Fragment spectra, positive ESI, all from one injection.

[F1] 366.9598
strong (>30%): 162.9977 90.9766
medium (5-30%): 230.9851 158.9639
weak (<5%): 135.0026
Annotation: Likely inorganic or metal-containing ion. RT 7.9 min.

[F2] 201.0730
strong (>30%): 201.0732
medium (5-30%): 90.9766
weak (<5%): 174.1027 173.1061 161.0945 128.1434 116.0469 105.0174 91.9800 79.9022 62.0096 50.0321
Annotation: Best ion formula, uncertain: C7H14NaO5+. This scan alone may not settle the call. RT 7.9 min.

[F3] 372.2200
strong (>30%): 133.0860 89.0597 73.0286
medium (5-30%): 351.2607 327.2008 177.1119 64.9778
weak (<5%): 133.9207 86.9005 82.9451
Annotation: Formula candidates: C19H34NO4S+ (65% of fragment height). Small ions: 133.0860 C6H13O3+, 89.0597 C4H9O2+, 73.0286 C3H5O2+. Often a marker: 133.0860 (polyethylene glycol unit), 89.0597 (polyethylene glycol unit); isomers are possible. RT 7.9 min.

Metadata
Mass spectrometer: Q Exactive
This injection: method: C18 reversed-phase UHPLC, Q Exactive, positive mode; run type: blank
Project: EMP 500 Metabolomics
Tags: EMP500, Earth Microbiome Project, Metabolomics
